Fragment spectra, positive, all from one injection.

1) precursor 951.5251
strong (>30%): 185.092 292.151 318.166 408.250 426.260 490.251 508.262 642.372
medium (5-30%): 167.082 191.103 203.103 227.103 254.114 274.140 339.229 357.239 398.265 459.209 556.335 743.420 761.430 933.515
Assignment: Tentative composition C41H75N8O17+. RT = 291 s.
Fragment ions: m/z 933.515 C41H73N8O16+; m/z 318.166 C13H24N3O6+; m/z 292.151 C11H22N3O6+; m/z 274.140 C11H20N3O5+; m/z 254.114 C11H16N3O4+; m/z 227.103 C10H15N2O4+; m/z 203.103 C8H15N2O4+; m/z 191.103 C7H15N2O4+; m/z 185.092 C8H13N2O3+; m/z 167.082 C8H11N2O2+

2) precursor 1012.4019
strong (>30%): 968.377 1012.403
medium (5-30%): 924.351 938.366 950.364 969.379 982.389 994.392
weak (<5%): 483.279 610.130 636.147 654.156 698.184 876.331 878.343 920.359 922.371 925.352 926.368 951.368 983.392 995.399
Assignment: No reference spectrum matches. No formula scored well. Neutral losses: H2O to 994.392, CH2O to 982.389. RT = 294 s

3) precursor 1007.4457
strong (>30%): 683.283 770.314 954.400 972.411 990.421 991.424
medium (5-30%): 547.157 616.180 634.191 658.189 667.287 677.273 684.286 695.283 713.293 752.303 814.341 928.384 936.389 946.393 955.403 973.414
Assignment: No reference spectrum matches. No formula scored well. Neutral losses: NH3 to 990.421, H2O + NH3 to 972.411. RT = 294 s

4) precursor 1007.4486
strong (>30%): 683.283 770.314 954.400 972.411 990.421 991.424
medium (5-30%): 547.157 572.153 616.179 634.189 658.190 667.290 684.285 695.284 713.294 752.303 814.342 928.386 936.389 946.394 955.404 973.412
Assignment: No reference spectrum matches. No formula scored well. Neutral losses: NH3 to 990.421, H2O + NH3 to 972.411. RT = 296 s

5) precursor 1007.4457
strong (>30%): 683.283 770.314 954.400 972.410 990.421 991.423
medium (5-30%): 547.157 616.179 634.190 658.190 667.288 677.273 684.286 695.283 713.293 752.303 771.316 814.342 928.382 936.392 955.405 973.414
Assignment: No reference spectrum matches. No formula scored well. Neutral losses: NH3 to 990.421, H2O + NH3 to 972.410. RT = 296 s

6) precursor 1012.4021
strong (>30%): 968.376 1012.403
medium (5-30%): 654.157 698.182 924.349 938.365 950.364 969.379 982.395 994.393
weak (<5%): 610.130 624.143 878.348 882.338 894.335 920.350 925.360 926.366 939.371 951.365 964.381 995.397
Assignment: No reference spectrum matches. No formula scored well. Neutral losses: H2O to 994.393, CH2O to 982.395. RT = 297 s

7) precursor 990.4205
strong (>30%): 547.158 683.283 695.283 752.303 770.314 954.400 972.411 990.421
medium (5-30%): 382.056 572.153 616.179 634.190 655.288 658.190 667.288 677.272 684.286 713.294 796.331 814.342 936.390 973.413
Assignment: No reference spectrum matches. No formula scored well. Neutral losses: H2O to 972.411, 2 H2O to 954.400, 3 H2O to 936.390. RT = 297 s

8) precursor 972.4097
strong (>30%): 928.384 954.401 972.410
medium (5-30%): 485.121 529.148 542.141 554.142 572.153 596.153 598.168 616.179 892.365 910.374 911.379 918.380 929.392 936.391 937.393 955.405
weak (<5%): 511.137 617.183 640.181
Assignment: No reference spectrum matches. No formula scored well. Neutral losses: H2O to 954.401, 2 H2O to 936.391, 3 H2O to 918.380. RT = 300 s

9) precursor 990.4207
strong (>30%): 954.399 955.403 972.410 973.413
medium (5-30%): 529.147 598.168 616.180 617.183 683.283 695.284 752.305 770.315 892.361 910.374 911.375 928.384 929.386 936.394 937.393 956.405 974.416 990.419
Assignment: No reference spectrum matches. No formula scored well. Neutral losses: H2O to 972.410, 2 H2O to 954.399. RT = 303 s

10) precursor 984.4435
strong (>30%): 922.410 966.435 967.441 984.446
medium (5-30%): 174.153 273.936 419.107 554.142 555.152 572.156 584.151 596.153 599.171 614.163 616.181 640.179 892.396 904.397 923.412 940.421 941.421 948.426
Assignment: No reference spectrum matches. No formula scored well. Neutral losses: H2O to 966.435, 2 H2O to 948.426. RT = 305 s

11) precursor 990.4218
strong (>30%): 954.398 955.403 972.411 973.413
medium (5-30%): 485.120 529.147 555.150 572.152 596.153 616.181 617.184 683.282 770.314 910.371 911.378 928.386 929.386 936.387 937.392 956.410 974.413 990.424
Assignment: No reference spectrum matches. No formula scored well. Neutral losses: H2O to 972.411. RT = 308 s

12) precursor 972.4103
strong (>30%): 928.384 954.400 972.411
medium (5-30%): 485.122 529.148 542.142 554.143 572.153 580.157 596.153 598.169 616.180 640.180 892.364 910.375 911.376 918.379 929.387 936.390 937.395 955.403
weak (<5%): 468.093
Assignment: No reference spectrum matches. No formula scored well. Neutral losses: H2O to 954.400, 2 H2O to 936.390. RT = 311 s

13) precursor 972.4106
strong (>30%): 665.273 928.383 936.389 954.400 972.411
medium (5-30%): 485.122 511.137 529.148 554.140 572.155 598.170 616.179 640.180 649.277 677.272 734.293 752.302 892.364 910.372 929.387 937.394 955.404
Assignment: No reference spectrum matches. No formula scored well. Neutral losses: H2O to 954.400, 2 H2O to 936.389. RT = 316 s

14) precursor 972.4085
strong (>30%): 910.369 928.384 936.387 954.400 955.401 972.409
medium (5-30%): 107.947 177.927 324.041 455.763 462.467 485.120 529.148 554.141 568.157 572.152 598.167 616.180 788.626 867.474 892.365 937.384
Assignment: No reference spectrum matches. No formula scored well. Neutral losses: H2O to 954.400, 2 H2O to 936.387. RT = 321 s

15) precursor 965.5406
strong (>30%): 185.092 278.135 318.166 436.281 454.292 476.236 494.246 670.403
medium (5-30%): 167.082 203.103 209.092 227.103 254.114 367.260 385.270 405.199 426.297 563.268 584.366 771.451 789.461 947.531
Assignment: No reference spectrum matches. No formula scored well. Neutral losses: H2O to 947.531. Fragments with one fitting formula: 167.082 C8H11N2O2+. RT = 322 s

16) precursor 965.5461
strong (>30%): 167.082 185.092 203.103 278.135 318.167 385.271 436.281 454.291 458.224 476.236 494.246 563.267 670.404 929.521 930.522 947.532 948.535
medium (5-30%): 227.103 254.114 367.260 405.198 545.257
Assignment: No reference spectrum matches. No formula scored well. Fragments with one fitting formula: 167.082 C8H11N2O2+. RT = 330 s

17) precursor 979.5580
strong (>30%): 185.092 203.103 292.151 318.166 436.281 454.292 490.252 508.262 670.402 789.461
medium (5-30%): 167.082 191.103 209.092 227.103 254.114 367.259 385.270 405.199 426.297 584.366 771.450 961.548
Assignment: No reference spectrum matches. No formula scored well. Neutral losses: H2O to 961.548. Fragments with one fitting formula: 167.082 C8H11N2O2+. RT = 332 s

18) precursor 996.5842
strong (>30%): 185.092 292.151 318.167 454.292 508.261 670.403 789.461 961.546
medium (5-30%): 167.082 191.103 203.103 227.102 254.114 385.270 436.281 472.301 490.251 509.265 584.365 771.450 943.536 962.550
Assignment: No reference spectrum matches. No formula scored well. Neutral losses: H2O + NH3 to 961.546. Fragments with one fitting formula: 167.082 C8H11N2O2+. RT = 333 s

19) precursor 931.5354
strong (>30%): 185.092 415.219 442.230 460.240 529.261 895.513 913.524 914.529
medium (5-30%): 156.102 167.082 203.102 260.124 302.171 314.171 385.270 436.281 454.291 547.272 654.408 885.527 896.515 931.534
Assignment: Tentative composition C42H75N8O15+. This ion alone may not settle the call. RT = 335 s.
Fragment ions: m/z 931.534 C42H75N8O15+ (precursor); m/z 913.524 C42H73N8O14+; m/z 895.513 C42H71N8O13+; m/z 885.527 C41H73N8O13+; m/z 385.270 C20H37N2O5+; m/z 314.171 C14H24N3O5+; m/z 302.171 C13H24N3O5+; m/z 260.124 C10H18N3O5+; m/z 203.102 C8H15N2O4+; m/z 185.092 C8H13N2O3+; m/z 167.082 C8H11N2O2+; m/z 156.102 C8H14NO2+

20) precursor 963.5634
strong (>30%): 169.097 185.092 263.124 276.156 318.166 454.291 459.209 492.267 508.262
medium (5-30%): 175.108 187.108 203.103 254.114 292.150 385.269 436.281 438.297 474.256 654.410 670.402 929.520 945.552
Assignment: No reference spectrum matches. No formula scored well. Neutral losses: H2O to 945.552. Fragments with one fitting formula: 169.097 C8H13N2O2+. RT = 336 s

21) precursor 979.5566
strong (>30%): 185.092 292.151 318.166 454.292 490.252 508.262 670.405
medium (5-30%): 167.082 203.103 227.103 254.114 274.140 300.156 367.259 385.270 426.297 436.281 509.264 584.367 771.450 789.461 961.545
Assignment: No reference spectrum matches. No formula scored well. Neutral losses: H2O to 961.545. Fragments with one fitting formula: 167.082 C8H11N2O2+. RT = 337 s

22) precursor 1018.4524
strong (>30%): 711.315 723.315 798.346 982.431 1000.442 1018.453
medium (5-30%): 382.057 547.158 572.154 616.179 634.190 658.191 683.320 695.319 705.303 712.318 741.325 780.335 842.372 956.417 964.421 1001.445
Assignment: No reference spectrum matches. No formula scored well. Neutral losses: H2O to 1000.442, 2 H2O to 982.431, 3 H2O to 964.421. RT = 348 s

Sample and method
Organism: Variovorax sp. OV700
Mass spectrometer: Q Exactive
Medium: R2A
Extract: methanol-water (1:1)
Material: culture supernatant
Method: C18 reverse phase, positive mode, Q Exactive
Strain: Variovorax sp. OV700
Project: Populus trees 153 microbial isolates
